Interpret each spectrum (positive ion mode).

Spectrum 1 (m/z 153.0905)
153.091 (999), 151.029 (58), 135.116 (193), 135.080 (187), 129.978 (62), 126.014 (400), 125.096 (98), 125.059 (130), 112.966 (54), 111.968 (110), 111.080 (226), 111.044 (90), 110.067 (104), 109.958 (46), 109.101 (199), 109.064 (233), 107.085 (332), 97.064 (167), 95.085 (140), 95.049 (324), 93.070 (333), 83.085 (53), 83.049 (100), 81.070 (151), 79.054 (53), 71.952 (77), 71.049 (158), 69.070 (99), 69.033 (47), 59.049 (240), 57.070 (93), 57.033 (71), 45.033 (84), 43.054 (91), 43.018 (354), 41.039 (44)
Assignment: Likely formula C9H12O2 ([M+H]+, ion C9H13O2+). RT = 654 s.
Peaks: 153.091 C9H13O2+ precursor; 135.080 C9H11O+ loss of H2O; 125.096 C8H13O+ loss of CO; 125.059 C7H9O2+ loss of C2H4; 111.080 C7H11O+ loss of C2H2O; 111.044 C6H7O2+ loss of C3H6; 109.101 C8H13+ loss of CO2; 109.064 C7H9O+ loss of C2H4O; 107.085 C8H11+ loss of CH2O2; 97.064 C6H9O+ loss of C3H4O; 95.085 C7H11+ loss of C2H2O2; 95.049 C6H7O+ loss of C3H6O; 93.070 C7H9+ loss of C2H4O2; 83.085 C6H11+ loss of C3H2O2; 83.049 C5H7O+ loss of C4H6O; 81.070 C6H9+ loss of C3H4O2; 79.054 C6H7+ loss of C3H6O2; 71.049 C4H7O+ loss of C5H6O; 69.070 C5H9+ loss of C4H4O2; 69.033 C4H5O+ loss of C5H8O; 59.049 C3H7O+ loss of C6H6O; 57.070 C4H9+ loss of C5H4O2; 57.033 C3H5O+ loss of C6H8O; 45.033 C2H5O+; 43.054 C3H7+; 43.018 C2H3O+; 41.039 C3H5+

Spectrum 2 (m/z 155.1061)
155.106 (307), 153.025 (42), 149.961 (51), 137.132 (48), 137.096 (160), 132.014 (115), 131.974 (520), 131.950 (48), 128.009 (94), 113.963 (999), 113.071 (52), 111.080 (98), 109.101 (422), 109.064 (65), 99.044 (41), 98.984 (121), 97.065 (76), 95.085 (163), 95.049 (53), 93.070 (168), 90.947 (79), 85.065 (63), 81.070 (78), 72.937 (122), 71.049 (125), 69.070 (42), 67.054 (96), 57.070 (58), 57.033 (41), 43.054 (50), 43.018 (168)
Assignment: Likely formula C9H14O2 ([M+H]+, ion C9H15O2+). RT = 654 s

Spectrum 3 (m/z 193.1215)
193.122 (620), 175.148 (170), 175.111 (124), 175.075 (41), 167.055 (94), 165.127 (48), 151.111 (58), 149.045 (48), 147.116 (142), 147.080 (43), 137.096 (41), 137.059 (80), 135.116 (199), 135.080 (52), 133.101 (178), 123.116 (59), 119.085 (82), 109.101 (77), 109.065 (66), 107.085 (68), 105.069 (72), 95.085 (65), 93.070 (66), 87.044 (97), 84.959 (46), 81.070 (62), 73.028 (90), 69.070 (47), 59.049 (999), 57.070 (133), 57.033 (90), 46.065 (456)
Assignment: Likely formula C12H16O2 ([M+H]+, ion C12H17O2+). RT = 653 s.
Peaks: 193.122 C12H17O2+ precursor; 175.111 C12H15O+ loss of H2O; 165.127 C11H17O+ loss of CO; 151.111 C10H15O+ loss of C2H2O; 147.116 C11H15+ loss of CH2O2; 147.080 C10H11O+ loss of C2H6O; 137.096 C9H13O+ loss of C3H4O; 137.059 C8H9O2+ loss of C4H8; 135.116 C10H15+ loss of C2H2O2; 135.080 C9H11O+ loss of C3H6O; 133.101 C10H13+ loss of C2H4O2; 123.116 C9H15+ loss of C3H2O2; 119.085 C9H11+ loss of C3H6O2; 109.101 C8H13+ loss of C4H4O2; 109.065 C7H9O+ loss of C5H8O; 107.085 C8H11+ loss of C4H6O2; 105.069 C8H9+ loss of C4H8O2; 95.085 C7H11+ loss of C5H6O2; 93.070 C7H9+; 87.044 C4H7O2+; 81.070 C6H9+; 73.028 C3H5O2+; 69.070 C5H9+; 59.049 C3H7O+; 57.070 C4H9+; 57.033 C3H5O+

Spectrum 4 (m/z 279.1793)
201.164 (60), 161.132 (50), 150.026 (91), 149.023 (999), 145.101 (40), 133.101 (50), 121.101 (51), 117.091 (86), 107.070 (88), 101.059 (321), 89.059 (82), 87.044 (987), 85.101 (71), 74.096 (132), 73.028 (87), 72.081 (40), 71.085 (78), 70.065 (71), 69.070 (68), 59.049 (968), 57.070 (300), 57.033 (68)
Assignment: Ion formula C13H27O6+; adduct and structure open. RT = 654 s.
Peaks: 161.132 C12H17+; 145.101 C11H13+; 133.101 C10H13+; 121.101 C9H13+; 117.091 C6H13O2+; 107.070 C4H11O3+; 101.059 C5H9O2+; 89.059 C4H9O2+; 87.044 C4H7O2+; 85.101 C6H13+; 73.028 C3H5O2+; 71.085 C5H11+; 69.070 C5H9+; 59.049 C3H7O+; 57.070 C4H9+; 57.033 C3H5O+

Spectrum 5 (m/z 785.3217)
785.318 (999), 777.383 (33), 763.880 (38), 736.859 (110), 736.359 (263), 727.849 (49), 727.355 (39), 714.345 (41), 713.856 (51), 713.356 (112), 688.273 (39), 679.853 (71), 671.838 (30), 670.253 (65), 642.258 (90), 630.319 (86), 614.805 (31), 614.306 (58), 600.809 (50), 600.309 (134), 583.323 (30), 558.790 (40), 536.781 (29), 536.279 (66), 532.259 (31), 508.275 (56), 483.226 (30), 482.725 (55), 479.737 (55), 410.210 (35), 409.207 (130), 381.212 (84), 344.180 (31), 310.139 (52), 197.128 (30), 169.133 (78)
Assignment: Small ions: 169.133 C9H17N2O+. No confident formula. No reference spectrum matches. RT = 653 s

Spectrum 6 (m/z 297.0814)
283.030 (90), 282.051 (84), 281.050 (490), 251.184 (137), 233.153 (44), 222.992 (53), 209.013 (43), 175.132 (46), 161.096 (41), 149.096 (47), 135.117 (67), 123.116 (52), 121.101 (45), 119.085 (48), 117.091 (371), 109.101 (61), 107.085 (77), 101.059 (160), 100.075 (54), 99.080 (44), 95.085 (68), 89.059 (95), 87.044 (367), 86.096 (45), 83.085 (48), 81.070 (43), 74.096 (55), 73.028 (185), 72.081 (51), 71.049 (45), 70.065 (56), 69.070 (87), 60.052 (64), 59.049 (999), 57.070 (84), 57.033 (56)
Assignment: Reads as metal adduct ion. This scan alone may not settle the call. RT = 654 s

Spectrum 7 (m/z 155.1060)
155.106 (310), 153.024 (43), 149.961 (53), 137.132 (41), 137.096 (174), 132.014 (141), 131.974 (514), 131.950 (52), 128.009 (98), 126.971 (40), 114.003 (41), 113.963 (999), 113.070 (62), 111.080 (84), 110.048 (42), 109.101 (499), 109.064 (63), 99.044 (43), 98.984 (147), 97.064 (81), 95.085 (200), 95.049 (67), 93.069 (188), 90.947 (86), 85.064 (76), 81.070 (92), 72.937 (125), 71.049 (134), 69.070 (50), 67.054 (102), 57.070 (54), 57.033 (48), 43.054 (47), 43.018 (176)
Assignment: Likely formula C9H14O2 ([M+H]+, ion C9H15O2+). RT = 652 s

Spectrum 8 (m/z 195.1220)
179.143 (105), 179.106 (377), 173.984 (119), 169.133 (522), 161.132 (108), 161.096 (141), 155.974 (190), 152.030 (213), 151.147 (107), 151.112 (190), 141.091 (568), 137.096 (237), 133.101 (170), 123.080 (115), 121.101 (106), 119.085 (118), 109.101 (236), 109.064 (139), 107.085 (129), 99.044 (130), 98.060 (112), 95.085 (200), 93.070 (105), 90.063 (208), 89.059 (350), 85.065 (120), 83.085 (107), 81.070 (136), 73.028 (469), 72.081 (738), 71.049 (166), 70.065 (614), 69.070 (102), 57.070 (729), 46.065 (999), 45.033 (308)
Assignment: Neutral losses: 3 H2O to 141.091. Small ions: 98.060 C5H8NO+, 89.059 C4H9O2+, 83.085 C6H11+, 72.081 C4H10N+, 70.065 C4H8N+, 57.070 C4H9+, 46.065 C2H8N+, 45.033 C2H5O+. Often a marker: 89.059 (polyethylene glycol unit), 70.065 (proline immonium); isomers are possible. No confident formula. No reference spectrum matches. RT = 654 s

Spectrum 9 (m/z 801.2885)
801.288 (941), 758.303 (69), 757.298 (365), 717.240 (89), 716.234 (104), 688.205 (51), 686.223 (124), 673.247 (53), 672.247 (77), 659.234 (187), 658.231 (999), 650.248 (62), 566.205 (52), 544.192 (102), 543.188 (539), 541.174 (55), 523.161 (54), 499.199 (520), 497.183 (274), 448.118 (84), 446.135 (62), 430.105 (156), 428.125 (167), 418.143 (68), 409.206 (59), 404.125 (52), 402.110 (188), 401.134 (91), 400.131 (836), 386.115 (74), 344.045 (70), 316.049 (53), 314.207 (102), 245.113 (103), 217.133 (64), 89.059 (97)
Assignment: Neutral losses: CO2 to 757.298. Small ions: 89.059 C4H9O2+. No confident formula. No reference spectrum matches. RT = 653 s

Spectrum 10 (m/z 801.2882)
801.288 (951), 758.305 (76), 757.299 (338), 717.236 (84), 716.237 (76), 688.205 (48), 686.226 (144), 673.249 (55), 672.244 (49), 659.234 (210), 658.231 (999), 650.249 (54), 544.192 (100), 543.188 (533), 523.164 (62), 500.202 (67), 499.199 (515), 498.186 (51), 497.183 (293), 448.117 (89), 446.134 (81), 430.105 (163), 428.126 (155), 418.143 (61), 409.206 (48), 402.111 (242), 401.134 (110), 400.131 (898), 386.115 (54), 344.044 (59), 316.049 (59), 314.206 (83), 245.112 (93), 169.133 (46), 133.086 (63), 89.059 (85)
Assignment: Neutral losses: CO2 to 757.299. Small ions: 133.086 C6H13O3+, 89.059 C4H9O2+. No confident formula. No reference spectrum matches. RT = 654 s

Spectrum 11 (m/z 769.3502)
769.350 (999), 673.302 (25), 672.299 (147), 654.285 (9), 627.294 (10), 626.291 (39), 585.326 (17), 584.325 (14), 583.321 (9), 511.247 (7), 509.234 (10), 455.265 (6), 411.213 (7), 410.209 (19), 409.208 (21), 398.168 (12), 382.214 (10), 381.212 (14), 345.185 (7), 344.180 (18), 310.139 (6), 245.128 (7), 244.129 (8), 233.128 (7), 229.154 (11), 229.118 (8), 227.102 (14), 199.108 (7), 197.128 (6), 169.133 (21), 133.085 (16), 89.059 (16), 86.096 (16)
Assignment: Likely formula C39H50N6O9 ([M+Na]+, ion C39H50N6NaO9+). RT = 654 s.
Peaks: 769.350 C39H50N6NaO9+ precursor; 626.291 C33H41N5NaO6+; 398.168 C19H25N3NaO5+; 382.214 C27H28NO+; 344.180 C15H26N3O6+; 310.139 C14H20N3O5+; 244.129 C10H18N3O4+; 229.154 C11H21N2O3+; 227.102 C10H15N2O4+; 197.128 C10H17N2O2+; 169.133 C9H17N2O+; 86.096 C5H12N+

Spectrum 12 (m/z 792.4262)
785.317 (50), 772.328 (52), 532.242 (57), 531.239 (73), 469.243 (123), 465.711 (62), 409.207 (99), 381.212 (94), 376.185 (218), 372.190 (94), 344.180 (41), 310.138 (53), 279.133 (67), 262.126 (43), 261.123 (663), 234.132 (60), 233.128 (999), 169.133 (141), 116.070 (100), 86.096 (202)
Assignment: Small ions: 169.133 C9H17N2O+, 116.070 C5H10NO2+, 86.096 C5H12N+. Often a marker: 86.096 (leucine or isoleucine immonium); isomers are possible. No confident formula. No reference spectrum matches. RT = 652 s

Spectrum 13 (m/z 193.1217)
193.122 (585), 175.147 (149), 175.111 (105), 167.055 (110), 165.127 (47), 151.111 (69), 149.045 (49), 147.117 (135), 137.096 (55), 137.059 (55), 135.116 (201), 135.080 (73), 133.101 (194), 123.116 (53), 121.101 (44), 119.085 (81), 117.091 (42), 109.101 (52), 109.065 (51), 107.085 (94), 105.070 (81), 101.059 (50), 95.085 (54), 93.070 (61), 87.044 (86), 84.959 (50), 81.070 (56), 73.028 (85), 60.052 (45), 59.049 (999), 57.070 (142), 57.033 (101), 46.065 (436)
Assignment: Likely formula C12H16O2 ([M+H]+, ion C12H17O2+). RT = 654 s.
Peaks: 193.122 C12H17O2+ precursor; 175.111 C12H15O+ loss of H2O; 165.127 C11H17O+ loss of CO; 151.111 C10H15O+ loss of C2H2O; 147.117 C11H15+ loss of CH2O2; 137.096 C9H13O+ loss of C3H4O; 137.059 C8H9O2+ loss of C4H8; 135.116 C10H15+ loss of C2H2O2; 135.080 C9H11O+ loss of C3H6O; 133.101 C10H13+ loss of C2H4O2; 123.116 C9H15+ loss of C3H2O2; 121.101 C9H13+ loss of C3H4O2; 119.085 C9H11+ loss of C3H6O2; 117.091 C6H13O2+ loss of C6H4; 109.101 C8H13+ loss of C4H4O2; 109.065 C7H9O+ loss of C5H8O; 107.085 C8H11+ loss of C4H6O2; 105.070 C8H9+ loss of C4H8O2; 101.059 C5H9O2+ loss of C7H8; 95.085 C7H11+ loss of C5H6O2; 93.070 C7H9+; 87.044 C4H7O2+; 81.070 C6H9+; 73.028 C3H5O2+; 59.049 C3H7O+; 57.070 C4H9+; 57.033 C3H5O+

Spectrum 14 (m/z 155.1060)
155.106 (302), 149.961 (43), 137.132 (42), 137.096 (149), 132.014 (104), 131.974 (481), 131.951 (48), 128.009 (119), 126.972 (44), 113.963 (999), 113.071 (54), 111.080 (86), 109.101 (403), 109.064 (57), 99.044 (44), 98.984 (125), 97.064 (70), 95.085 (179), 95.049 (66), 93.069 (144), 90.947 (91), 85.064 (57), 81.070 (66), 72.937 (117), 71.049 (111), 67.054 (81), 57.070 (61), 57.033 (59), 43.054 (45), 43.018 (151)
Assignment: Likely formula C9H14O2 ([M+H]+, ion C9H15O2+). RT = 652 s

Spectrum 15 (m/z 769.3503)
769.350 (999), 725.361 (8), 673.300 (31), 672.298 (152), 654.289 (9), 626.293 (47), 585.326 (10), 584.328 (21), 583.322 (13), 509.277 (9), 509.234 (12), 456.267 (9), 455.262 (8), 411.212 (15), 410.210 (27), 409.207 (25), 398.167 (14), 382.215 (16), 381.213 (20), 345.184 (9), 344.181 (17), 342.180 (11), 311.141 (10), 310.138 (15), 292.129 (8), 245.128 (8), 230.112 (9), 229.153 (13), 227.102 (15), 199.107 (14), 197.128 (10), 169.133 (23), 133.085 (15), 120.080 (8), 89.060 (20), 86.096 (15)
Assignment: Likely formula C39H50N6O9 ([M+Na]+, ion C39H50N6NaO9+). RT = 653 s.
Peaks: 769.350 C39H50N6NaO9+ precursor; 725.361 C38H50N6NaO7+ loss of CO2; 626.293 C33H41N5NaO6+; 585.326 C31H45N4O7+; 509.277 C33H37N2O3+; 398.167 C19H25N3NaO5+; 382.215 C27H28NO+; 381.213 C21H30N2NaO3+; 342.180 C19H24N3O3+; 311.141 C23H19O+; 310.138 C14H20N3O5+; 245.128 C14H17N2O2+; 230.112 C9H16N3O4+; 229.153 C11H21N2O3+; 227.102 C10H15N2O4+; 199.107 C9H15N2O3+; 197.128 C10H17N2O2+; 169.133 C9H17N2O+; 120.080 C8H10N+; 86.096 C5H12N+

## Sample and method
Organism or sample type: Archangium primigenium
Acquired on: Orbitrap Fusion
Method: Orbitrap Fusion
Data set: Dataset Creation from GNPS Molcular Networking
